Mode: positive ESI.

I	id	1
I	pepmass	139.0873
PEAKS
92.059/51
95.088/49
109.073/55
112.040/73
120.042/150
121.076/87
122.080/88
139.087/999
Ion formula C7H11N2O+; adduct and structure open. A better scan would help confirm this. It comes off at 54 s.

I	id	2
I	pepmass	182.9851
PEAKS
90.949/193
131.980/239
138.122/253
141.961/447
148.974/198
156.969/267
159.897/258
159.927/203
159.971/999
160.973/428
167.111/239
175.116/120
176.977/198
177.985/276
Likely inorganic or metal-containing ion. A better scan would help confirm this. (p = 0.72). It comes off at 141 s.

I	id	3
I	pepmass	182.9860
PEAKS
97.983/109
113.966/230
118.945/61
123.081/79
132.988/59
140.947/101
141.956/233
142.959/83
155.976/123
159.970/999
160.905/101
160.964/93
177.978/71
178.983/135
Ion formula probably C9H4NaOS+. A better scan would help confirm this. Some main peaks are unassigned, so the spectrum may be mixed. It comes off at 78 s.

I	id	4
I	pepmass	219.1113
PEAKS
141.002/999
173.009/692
Ion formula probably C12H15N2O2+. This ion alone may not settle the call. It comes off at 54 s.

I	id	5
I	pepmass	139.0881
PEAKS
92.052/40
109.076/102 (C6H9N2+)
113.094/60
120.042/31
121.077/110 (C7H9N2+)
139.087/999 (C7H11N2O+ precursor)
Ion formula probably C7H11N2O+. (p = 0.82). It comes off at 122 s.

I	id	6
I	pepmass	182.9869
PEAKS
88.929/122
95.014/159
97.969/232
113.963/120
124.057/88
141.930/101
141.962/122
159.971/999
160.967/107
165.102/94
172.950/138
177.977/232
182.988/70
Likely inorganic or metal-containing ion. (p = 0.80). It comes off at 111 s.

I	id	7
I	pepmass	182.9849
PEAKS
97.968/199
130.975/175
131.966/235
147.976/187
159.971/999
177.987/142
Likely inorganic or metal-containing ion. (p = 0.80). It comes off at 118 s.

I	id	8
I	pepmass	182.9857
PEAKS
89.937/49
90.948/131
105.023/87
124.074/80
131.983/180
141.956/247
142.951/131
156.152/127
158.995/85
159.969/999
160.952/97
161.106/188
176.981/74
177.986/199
Likely inorganic or metal-containing ion. A better scan would help confirm this. (p = 0.73). It comes off at 53 s.

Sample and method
Instrument: maXis
Study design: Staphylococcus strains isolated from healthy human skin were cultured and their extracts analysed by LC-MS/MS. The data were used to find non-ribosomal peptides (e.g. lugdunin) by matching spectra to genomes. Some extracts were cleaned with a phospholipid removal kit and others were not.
Sample: run type: blank
Data set: Staphylococcus healthy skin isolates
